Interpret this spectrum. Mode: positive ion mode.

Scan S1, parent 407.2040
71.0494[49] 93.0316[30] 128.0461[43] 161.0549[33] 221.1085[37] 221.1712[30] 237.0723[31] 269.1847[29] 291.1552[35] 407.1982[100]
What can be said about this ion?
Formula: undetermined. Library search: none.

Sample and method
Organism: Homo sapiens
Instrument: 6545 Q-TOF LC/MS
Dataset: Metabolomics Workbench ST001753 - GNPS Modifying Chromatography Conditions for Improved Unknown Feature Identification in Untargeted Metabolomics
Tags: GNPS
MassIVE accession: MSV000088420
